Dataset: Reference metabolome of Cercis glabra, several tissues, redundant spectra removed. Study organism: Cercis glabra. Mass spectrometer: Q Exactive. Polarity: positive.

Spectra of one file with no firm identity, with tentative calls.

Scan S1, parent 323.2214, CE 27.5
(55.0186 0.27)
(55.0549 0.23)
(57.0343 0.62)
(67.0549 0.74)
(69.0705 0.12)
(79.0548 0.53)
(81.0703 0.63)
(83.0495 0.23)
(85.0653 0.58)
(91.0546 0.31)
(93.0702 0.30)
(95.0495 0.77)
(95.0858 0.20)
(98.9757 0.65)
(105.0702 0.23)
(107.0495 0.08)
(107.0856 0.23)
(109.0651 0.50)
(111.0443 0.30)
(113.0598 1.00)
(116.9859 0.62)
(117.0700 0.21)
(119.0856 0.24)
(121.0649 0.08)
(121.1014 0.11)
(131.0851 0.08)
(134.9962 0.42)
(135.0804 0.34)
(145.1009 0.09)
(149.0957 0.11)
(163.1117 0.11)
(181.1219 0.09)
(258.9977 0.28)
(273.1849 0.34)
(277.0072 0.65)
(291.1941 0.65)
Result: Tentatively the lipid FA 18:4;O2 methyl ester (C19H30O4, [M+H]+). (p = 0.51).
Peak formulas, by exact mass: m/z 55.0186 C3H3O+ | m/z 55.0549 C4H7+ | m/z 57.0343 C3H5O+ | m/z 67.0549 C5H7+ | m/z 69.0705 C5H9+ | m/z 79.0548 C6H7+ | m/z 81.0703 C6H9+ | m/z 83.0495 C5H7O+ | m/z 85.0653 C5H9O+ | m/z 91.0546 C7H7+ | m/z 93.0702 C7H9+ | m/z 95.0495 C6H7O+ | m/z 95.0858 C7H11+ | m/z 105.0702 C8H9+ | m/z 107.0495 C7H7O+ | m/z 107.0856 C8H11+ | m/z 109.0651 C7H9O+ | m/z 111.0443 C6H7O2+ | m/z 113.0598 C6H9O2+ | m/z 117.0700 C9H9+ | m/z 119.0856 C9H11+ | m/z 121.0649 C8H9O+ | m/z 121.1014 C9H13+ | m/z 131.0851 C10H11+ | m/z 135.0804 C9H11O+ | m/z 145.1009 C11H13+ | m/z 149.0957 C10H13O+ | m/z 163.1117 C11H15O+ | m/z 181.1219 C11H17O2+ | m/z 273.1849 C18H25O2+

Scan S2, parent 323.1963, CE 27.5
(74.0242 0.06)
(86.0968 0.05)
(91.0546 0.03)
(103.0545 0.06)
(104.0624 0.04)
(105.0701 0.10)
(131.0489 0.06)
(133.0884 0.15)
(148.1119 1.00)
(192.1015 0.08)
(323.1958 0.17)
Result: Ranked ion formulas (unconfirmed): C17H27N2O4+ (score 0.90, explains 100%). Assuming C17H27N2O4+: fragment formulas: 192.1015 C11H14NO2+, 148.1119 C10H14N+, 131.0489 C9H7O+, 105.0701 C8H9+, 103.0545 C8H7+, 86.0968 C5H12N+, 74.0242 C2H4NO2+. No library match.

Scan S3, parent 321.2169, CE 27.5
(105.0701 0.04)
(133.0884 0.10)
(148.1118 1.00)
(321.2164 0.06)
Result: Ion C18H29N2O3+, likely [M+H]+ of C18H28N2O3; structure open. (p = 0.89).
Chance of each structure for C18H28N2O3 [M+H]+: CCC(C)C(NC(=O)C(Cc1ccccc1)N(C)C)C(=O)OC: 0.13 | COC(=O)C(CC(C)C)NC(=O)C(Cc1ccccc1)N(C)C: 0.12 | not listed: 0.75
Peak formulas, by exact mass: m/z 148.1118 C10H14N+ | m/z 321.2164 C18H29N2O3+ precursor

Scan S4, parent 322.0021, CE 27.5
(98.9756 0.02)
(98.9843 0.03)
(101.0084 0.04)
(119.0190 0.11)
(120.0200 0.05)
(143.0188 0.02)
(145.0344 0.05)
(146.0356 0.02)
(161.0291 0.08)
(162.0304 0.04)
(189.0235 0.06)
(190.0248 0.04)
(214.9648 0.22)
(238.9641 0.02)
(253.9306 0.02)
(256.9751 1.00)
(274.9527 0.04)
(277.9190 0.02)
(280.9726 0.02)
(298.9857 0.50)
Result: Reads as inorganic or metal-containing ion. (p = 0.80)

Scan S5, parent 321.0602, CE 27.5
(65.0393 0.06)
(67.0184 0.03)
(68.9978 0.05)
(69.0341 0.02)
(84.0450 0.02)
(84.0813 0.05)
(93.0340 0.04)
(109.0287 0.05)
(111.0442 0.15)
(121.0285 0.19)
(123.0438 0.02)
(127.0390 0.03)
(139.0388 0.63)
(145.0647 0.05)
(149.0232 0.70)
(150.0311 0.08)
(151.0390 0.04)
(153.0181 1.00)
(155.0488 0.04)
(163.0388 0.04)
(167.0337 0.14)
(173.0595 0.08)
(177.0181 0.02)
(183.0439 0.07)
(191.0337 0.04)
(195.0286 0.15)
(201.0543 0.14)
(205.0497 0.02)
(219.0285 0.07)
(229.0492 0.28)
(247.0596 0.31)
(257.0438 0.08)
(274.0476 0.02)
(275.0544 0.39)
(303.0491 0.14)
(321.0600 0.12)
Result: Tentatively Dihydromyricetin, O=C1c2c(O)cc(O)cc2OC(c2cc(O)c(O)c(O)c2)C1O (C15H12O8, [M+H]+). Likely class: Flavonoids. (p = 0.64).
Chance of each structure for C15H12O8 [M+H]+: Dihydromyricetin, O=C1c2c(O)cc(O)cc2OC(c2cc(O)c(O)c(O)c2)C1O: 0.64 | O=C1C(O)c2c(O)cc(O)cc2OC1c1ccc(O)c(O)c1O: 0.15 | O=C1c2c(O)cc(O)cc2OC(c2cc(O)c(O)cc2O)C1O: 0.05 | O=C1c2c(O)cc(O)cc2OC(c2c(O)cc(O)cc2O)C1O: 0.05 | not listed: 0.11
Peak formulas, by exact mass: m/z 65.0393 C5H5+ | m/z 68.9978 C3HO2+ | m/z 93.0340 C6H5O+ | m/z 109.0287 C6H5O2+ | m/z 111.0442 C6H7O2+ | m/z 121.0285 C7H5O2+ | m/z 139.0388 C7H7O3+ | m/z 145.0647 C10H9O+ | m/z 149.0232 C8H5O3+ | m/z 153.0181 C7H5O4+ | m/z 163.0388 C9H7O3+ | m/z 167.0337 C8H7O4+ | m/z 173.0595 C11H9O2+ | m/z 183.0439 C12H7O2+ | m/z 195.0286 C9H7O5+ | m/z 201.0543 C12H9O3+ | m/z 219.0285 C11H7O5+ | m/z 229.0492 C13H9O4+ | m/z 247.0596 C13H11O5+ | m/z 257.0438 C14H9O5+ | m/z 275.0544 C14H11O6+ | m/z 303.0491 C15H11O7+ | m/z 321.0600 C15H13O8+ precursor

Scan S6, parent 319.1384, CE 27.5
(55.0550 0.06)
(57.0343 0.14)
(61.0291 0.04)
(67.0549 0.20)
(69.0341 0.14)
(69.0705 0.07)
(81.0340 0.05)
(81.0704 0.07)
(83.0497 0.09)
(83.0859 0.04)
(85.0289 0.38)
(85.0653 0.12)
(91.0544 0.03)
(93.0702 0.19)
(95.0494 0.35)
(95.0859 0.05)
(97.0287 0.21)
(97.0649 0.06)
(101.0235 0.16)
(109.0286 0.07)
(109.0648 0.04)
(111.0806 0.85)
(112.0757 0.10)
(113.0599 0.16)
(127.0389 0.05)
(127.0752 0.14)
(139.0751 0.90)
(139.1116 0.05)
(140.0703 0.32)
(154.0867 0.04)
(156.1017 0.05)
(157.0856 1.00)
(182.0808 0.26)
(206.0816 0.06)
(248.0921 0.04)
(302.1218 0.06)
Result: Ion C14H23O8+, likely [M+H]+ of C14H22O8; structure open. (p = 0.80).
Peak formulas, by exact mass: m/z 55.0550 C4H7+ | m/z 57.0343 C3H5O+ | m/z 61.0291 C2H5O2+ | m/z 67.0549 C5H7+ | m/z 69.0341 C4H5O+ | m/z 69.0705 C5H9+ | m/z 81.0340 C5H5O+ | m/z 81.0704 C6H9+ | m/z 83.0497 C5H7O+ | m/z 85.0289 C4H5O2+ | m/z 85.0653 C5H9O+ | m/z 93.0702 C7H9+ | m/z 95.0494 C6H7O+ | m/z 95.0859 C7H11+ | m/z 97.0287 C5H5O2+ | m/z 97.0649 C6H9O+ | m/z 101.0235 C4H5O3+ | m/z 109.0286 C6H5O2+ | m/z 111.0806 C7H11O+ | m/z 113.0599 C6H9O2+ | m/z 127.0389 C6H7O3+ | m/z 127.0752 C7H11O2+ | m/z 139.0751 C8H11O2+ | m/z 139.1116 C9H15O+ | m/z 157.0856 C8H13O3+

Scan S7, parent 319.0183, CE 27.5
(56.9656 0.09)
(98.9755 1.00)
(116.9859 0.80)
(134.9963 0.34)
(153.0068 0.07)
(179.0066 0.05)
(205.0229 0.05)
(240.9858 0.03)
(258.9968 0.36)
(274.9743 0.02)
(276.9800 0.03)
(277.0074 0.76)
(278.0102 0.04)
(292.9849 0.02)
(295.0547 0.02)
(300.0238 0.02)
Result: Likely calcium adduct ion: CaC13H13NO4S+. (p = 0.59)

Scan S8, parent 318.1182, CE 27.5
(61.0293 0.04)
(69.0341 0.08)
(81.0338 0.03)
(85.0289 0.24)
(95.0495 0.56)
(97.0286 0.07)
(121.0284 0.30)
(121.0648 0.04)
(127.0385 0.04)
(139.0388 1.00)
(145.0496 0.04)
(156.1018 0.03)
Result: Tentatively Benzoic acid + 1O, O-Hex, O=C(O)c1ccc(OC2OC(CO)C(O)C(O)C2O)cc1 or a related isomer (C13H16O8, [M+NH4]+). (p = 0.60).
Chance of each structure for C13H16O8 [M+NH4]+: Benzoic acid + 1O, O-Hex, O=C(O)c1ccc(OC2OC(CO)C(O)C(O)C2O)cc1: 0.14 | glucosyl salicylate, O=C(OC1OC(CO)C(O)C(O)C1O)c1ccccc1O: 0.04 | 1-(4-Hydroxybenzoyl)glucose, O=C(OC1OC(CO)C(O)C(O)C1O)c1ccc(O)cc1: 0.04 | not listed: 0.78
Peak formulas, by exact mass: m/z 69.0341 C4H5O+ | m/z 85.0289 C4H5O2+ | m/z 95.0495 C6H7O+ | m/z 97.0286 C5H5O2+ | m/z 121.0284 C7H5O2+ | m/z 139.0388 C7H7O3+ | m/z 145.0496 C6H9O4+

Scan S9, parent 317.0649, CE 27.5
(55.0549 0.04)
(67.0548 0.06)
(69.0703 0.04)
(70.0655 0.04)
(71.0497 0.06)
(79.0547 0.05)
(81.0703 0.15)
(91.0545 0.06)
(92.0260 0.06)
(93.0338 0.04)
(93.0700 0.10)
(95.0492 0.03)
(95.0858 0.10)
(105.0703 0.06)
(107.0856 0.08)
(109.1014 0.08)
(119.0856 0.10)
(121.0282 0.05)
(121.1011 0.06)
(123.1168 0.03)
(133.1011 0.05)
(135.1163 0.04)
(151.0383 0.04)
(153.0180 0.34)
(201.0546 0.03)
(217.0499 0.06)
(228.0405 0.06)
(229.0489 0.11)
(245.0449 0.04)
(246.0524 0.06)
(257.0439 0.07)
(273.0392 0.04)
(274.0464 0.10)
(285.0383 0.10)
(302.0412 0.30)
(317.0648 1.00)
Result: Neutral losses: CH4O to 285.0383, C2H4O2 to 257.0439. By mass alone: 133.1011 C10H13+, 119.0856 C9H11+, 109.1014 C8H13+, 107.0856 C8H11+, 105.0703 C8H9+, 95.0858 C7H11+, 95.0492 C6H7O+, 93.0700 C7H9+, 93.0338 C6H5O+, 91.0545 C7H7+, 81.0703 C6H9+, 79.0547 C6H7+, 71.0497 C4H7O+, 70.0655 C4H8N+, 69.0703 C5H9+, 67.0548 C5H7+, 55.0549 C4H7+. Often a marker: 91.0545 (benzyl or tropylium); isomers are possible. No confident formula. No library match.

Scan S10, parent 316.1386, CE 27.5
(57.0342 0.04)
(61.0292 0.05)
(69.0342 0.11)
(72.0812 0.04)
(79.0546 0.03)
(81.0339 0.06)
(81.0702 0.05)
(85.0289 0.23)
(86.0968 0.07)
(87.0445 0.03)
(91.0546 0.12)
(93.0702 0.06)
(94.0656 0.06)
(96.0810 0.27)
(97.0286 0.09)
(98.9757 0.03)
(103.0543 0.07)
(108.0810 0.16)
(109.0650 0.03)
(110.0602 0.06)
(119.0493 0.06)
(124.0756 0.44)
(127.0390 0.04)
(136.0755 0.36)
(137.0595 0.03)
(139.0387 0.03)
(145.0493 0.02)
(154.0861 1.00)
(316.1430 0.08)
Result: Ion C14H22NO7+, likely [M+H]+ of C14H21NO7; structure open. (p = 0.75).
Peak formulas, by exact mass: m/z 57.0342 C3H5O+ | m/z 61.0292 C2H5O2+ | m/z 69.0342 C4H5O+ | m/z 72.0812 C4H10N+ | m/z 81.0339 C5H5O+ | m/z 81.0702 C6H9+ | m/z 85.0289 C4H5O2+ | m/z 86.0968 C5H12N+ | m/z 91.0546 C7H7+ | m/z 93.0702 C7H9+ | m/z 94.0656 C6H8N+ | m/z 96.0810 C6H10N+ | m/z 97.0286 C5H5O2+ | m/z 103.0543 C8H7+ | m/z 108.0810 C7H10N+ | m/z 110.0602 C6H8NO+ | m/z 119.0493 C8H7O+ | m/z 124.0756 C7H10NO+ | m/z 136.0755 C8H10NO+ | m/z 154.0861 C8H12NO2+ | m/z 316.1430 C14H22NO7+ precursor

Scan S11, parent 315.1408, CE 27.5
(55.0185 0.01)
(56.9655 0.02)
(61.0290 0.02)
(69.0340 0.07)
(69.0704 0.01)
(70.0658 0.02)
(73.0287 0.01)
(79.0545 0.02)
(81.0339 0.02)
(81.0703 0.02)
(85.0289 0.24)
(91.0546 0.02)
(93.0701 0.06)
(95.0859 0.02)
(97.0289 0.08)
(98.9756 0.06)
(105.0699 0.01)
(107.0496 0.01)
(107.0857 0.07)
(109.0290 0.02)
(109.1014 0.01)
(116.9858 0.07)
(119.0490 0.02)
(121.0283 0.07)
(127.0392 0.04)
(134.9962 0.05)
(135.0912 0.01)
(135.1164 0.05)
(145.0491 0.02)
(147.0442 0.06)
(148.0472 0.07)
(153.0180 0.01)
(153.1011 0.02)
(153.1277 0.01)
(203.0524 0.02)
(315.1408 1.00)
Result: By mass alone: 153.1277 C10H17O+, 135.1164 C10H15+, 135.0912 C8H11N2+, 109.1014 C8H13+, 109.0290 C6H5O2+, 107.0857 C8H11+, 107.0496 C7H7O+, 105.0699 C8H9+, 97.0289 C5H5O2+, 95.0859 C7H11+, 93.0701 C7H9+, 91.0546 C7H7+, 85.0289 C4H5O2+, 81.0703 C6H9+, 81.0339 C5H5O+, 79.0545 C6H7+, 73.0287 C3H5O2+, 70.0658 C4H8N+, 69.0704 C5H9+, 69.0340 C4H5O+, 61.0290 C2H5O2+, 55.0185 C3H3O+. Ranked ion formulas (unconfirmed): C11H19N6O5+ (score 0.19, explains 80%); C13H24NaO7+ (score 0.11, explains 75%). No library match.

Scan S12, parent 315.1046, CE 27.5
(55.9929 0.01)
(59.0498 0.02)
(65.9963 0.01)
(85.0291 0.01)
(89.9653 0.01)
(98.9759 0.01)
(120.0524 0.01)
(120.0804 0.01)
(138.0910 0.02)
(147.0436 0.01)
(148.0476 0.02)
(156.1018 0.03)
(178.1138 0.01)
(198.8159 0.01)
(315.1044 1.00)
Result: By mass alone: 156.1018 C8H14NO2+, 120.0804 C8H10N+, 85.0291 C4H5O2+, 59.0498 C3H7O+. Often a marker: 120.0804 (phenylalanine immonium); isomers are possible. No confident formula. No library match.

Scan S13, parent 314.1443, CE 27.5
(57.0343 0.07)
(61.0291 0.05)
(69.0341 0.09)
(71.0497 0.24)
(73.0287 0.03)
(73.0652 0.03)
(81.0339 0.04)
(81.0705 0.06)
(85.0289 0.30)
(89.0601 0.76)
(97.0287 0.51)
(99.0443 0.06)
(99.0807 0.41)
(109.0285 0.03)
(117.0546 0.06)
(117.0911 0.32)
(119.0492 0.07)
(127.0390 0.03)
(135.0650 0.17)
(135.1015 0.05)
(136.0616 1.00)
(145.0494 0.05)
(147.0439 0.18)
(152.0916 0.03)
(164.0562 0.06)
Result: Ion C11H24NO9+, likely [M+NH4]+ of C11H20O9; structure open. (p = 0.93).
Peak formulas, by exact mass: m/z 57.0343 C3H5O+ | m/z 61.0291 C2H5O2+ | m/z 69.0341 C4H5O+ | m/z 71.0497 C4H7O+ | m/z 81.0705 C6H9+ | m/z 85.0289 C4H5O2+ | m/z 89.0601 C4H9O2+ | m/z 97.0287 C5H5O2+ | m/z 99.0443 C5H7O2+ | m/z 99.0807 C6H11O+ | m/z 117.0546 C5H9O3+ | m/z 117.0911 C6H13O2+ | m/z 119.0492 C8H7O+ | m/z 135.0650 C5H11O4+ | m/z 135.1015 C6H15O3+ | m/z 145.0494 C6H9O4+ | m/z 147.0439 C9H7O2+ | m/z 164.0562 C5H10NO5+

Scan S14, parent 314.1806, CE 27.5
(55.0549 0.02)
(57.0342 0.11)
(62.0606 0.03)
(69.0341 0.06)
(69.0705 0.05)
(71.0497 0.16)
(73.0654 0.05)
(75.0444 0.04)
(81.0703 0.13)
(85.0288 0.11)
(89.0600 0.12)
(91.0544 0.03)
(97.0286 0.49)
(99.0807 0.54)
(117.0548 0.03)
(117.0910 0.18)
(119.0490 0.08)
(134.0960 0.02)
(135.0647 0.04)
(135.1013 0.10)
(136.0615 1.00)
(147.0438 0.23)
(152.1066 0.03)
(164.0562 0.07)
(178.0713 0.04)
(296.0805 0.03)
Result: Ion formula probably C12H28NO8+. (p = 0.57).
Peak formulas, by exact mass: m/z 57.0342 C3H5O+ | m/z 69.0341 C4H5O+ | m/z 69.0705 C5H9+ | m/z 71.0497 C4H7O+ | m/z 73.0654 C4H9O+ | m/z 81.0703 C6H9+ | m/z 85.0288 C4H5O2+ | m/z 89.0600 C4H9O2+ | m/z 97.0286 C5H5O2+ | m/z 99.0807 C6H11O+ | m/z 117.0910 C6H13O2+ | m/z 119.0490 C8H7O+ | m/z 135.1013 C6H15O3+ | m/z 136.0615 C4H10NO4+ | m/z 147.0438 C9H7O2+ | m/z 164.0562 C5H10NO5+

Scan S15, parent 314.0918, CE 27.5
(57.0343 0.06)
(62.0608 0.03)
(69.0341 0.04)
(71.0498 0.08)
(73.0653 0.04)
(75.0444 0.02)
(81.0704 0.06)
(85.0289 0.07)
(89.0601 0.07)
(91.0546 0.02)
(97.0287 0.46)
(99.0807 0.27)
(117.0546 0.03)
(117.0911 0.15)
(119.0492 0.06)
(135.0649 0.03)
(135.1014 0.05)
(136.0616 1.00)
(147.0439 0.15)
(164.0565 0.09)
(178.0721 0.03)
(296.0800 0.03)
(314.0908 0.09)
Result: Tentatively 5'-Deoxy-5'-(methylsulfinyl)adenosine, C[S+]([O-])CC1OC(n2cnc3c(N)ncnc32)C(O)C1O (C11H15N5O4S, [M+H]+). (p = 0.67).
Chance of each structure for C11H15N5O4S [M+H]+: 5'-Deoxy-5'-(methylsulfinyl)adenosine, C[S+]([O-])CC1OC(n2cnc3c(N)ncnc32)C(O)C1O: 0.67 | not listed: 0.33
Peak formulas, by exact mass: m/z 57.0343 C3H5O+ | m/z 71.0498 C4H7O+ | m/z 81.0704 C6H9+ | m/z 85.0289 C4H5O2+ | m/z 89.0601 C4H9O2+ | m/z 97.0287 C5H5O2+ | m/z 99.0807 C6H11O+ | m/z 117.0911 C6H13O2+ | m/z 119.0492 C8H7O+ | m/z 136.0616 C5H6N5+ | m/z 164.0565 C6H6N5O+ | m/z 314.0908 C11H16N5O4S+ precursor

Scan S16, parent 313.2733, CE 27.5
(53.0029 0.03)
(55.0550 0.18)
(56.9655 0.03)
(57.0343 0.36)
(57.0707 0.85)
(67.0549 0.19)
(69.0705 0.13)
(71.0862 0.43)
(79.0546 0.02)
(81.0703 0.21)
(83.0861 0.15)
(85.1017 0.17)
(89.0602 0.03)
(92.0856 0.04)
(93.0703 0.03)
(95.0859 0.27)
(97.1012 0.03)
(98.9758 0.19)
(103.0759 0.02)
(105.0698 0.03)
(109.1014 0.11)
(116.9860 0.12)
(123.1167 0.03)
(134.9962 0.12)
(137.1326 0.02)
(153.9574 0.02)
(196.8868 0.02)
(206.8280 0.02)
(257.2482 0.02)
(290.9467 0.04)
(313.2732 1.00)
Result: Probably MG 16:0, C19H38O4, as [M+H-H2O]+. (p = 0.82).
Peak formulas, by exact mass: m/z 55.0550 C4H7+ | m/z 57.0343 C3H5O+ | m/z 57.0707 C4H9+ | m/z 67.0549 C5H7+ | m/z 69.0705 C5H9+ | m/z 71.0862 C5H11+ | m/z 81.0703 C6H9+ | m/z 83.0861 C6H11+ | m/z 85.1017 C6H13+ | m/z 95.0859 C7H11+ | m/z 109.1014 C8H13+ | m/z 313.2732 C19H37O3+ precursor
